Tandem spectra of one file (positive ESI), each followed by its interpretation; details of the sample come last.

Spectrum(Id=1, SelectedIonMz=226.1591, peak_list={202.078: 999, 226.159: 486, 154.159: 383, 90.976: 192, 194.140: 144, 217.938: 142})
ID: Ion formula probably C16H20N+. The spectrum may be mixed. RT 24.7 min. Energy setting: 21.

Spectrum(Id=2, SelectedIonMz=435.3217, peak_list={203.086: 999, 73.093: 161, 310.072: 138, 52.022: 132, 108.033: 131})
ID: Candidate ion formulas, none certain: C25H43N2O4+ (40% of fragment height). RT 24.8 min. Energy setting: 21.

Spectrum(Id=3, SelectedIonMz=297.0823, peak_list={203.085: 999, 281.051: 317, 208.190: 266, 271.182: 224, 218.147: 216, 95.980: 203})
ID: Likely siloxane background ion. RT 25.8 min. Energy setting: 21.

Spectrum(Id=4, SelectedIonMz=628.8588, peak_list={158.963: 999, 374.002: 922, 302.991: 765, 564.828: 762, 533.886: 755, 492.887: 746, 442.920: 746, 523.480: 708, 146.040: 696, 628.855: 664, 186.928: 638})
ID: Likely inorganic or metal-containing ion. RT 26.0 min. Energy setting: 21.

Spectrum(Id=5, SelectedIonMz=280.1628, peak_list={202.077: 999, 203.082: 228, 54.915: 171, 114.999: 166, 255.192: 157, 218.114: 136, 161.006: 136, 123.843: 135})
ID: Ion formula probably C16H23O4+. What was isolated is the M+1 isotope of that ion. RT 26.2 min. Energy setting: 21.

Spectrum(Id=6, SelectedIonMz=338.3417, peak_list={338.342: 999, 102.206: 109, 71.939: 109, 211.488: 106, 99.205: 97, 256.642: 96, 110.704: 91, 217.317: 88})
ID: Ion formula probably C22H44NO+. This scan alone may not settle the call. RT 26.3 min. Energy setting: 21.

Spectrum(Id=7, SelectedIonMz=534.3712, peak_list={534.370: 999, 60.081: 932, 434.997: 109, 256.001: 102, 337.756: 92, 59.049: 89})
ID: Unassigned. RT 26.8 min. Energy setting: 21.

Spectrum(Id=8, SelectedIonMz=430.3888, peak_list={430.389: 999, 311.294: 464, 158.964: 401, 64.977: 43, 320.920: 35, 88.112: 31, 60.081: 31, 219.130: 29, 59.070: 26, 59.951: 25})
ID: Unknown. The spectrum may be mixed. RT 26.9 min. Energy setting: 21.

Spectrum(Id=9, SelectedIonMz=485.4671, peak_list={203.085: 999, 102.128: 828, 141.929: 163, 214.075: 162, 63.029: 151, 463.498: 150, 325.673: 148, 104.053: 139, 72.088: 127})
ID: Candidate ion formulas, none certain: C29H61N2O3+ (41% of fragment height). RT 26.9 min. Energy setting: 21.

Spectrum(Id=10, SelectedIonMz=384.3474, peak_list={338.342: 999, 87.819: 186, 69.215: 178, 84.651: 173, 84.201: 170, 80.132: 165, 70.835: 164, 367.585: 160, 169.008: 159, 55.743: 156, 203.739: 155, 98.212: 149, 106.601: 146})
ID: The ion is C23H46NO3+. This scan alone may not settle the call. Much of the strong signal is not assigned to this ion. RT 27.0 min. Energy setting: 21.

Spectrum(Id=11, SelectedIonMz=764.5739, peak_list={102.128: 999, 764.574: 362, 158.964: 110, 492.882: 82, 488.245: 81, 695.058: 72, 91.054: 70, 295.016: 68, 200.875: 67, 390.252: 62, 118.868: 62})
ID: No annotation. RT 27.8 min. Energy setting: 21.

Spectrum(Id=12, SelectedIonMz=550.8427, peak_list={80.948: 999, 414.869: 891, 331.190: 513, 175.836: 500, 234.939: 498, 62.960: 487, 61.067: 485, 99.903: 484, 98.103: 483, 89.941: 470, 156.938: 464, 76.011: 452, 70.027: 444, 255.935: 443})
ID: Likely inorganic or metal-containing ion. The spectrum may be mixed. RT 28.0 min. Energy setting: 21.

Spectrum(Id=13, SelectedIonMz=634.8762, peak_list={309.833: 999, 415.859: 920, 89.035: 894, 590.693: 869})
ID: Likely inorganic or metal-containing ion. RT 28.1 min. Energy setting: 21.

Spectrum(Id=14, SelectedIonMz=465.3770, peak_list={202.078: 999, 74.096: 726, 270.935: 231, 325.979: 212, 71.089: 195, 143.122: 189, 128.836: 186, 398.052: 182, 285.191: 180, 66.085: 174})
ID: Ion formula probably C28H50NO4+. What was isolated is the M+1 isotope of that ion. RT 28.3 min. Energy setting: 21.

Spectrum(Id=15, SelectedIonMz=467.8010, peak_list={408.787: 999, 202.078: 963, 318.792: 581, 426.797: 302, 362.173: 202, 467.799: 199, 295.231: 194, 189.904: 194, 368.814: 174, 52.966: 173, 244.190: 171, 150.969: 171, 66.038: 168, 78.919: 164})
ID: Likely inorganic or metal-containing ion. The spectrum may be mixed. RT 28.3 min. Energy setting: 21.

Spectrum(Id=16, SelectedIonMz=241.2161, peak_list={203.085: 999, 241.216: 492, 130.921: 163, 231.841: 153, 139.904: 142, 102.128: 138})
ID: Ion formula probably C15H29O2+. Much of the strong signal is not assigned to this ion. RT 29.0 min. Energy setting: 21.

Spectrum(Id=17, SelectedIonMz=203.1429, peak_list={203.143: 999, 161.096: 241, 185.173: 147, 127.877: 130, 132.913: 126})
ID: Ion formula probably C14H19O+. The spectrum may be mixed. RT 29.3 min. Energy setting: 21.

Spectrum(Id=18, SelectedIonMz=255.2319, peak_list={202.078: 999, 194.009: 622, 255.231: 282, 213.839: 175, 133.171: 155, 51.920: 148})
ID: Ion formula probably C16H31O2+. Much of the strong signal is not assigned to this ion. RT 29.5 min. Energy setting: 21.

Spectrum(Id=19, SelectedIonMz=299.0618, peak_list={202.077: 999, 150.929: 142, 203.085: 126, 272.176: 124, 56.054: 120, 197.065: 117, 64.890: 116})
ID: Ion formula probably C20H12OP+. Possibly formed in the source. RT 29.5 min. Energy setting: 21.

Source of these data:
Sample origin: Homo sapiens; human cytomegalovirus
Instrument: Thermo Orbitrap Exploris 240
Study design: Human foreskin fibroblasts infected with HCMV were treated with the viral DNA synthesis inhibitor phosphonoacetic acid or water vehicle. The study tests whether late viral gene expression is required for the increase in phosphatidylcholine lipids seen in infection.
Sample: strain: primary human foreskin fibroblasts (HFF); material: cultured primary fibroblast cells; time: 72 hours post infection; method: positive mode, reversed phase C18; treatment: HCMV infection with phosphonoacetic acid; dose: 100 ug/mL
Dataset: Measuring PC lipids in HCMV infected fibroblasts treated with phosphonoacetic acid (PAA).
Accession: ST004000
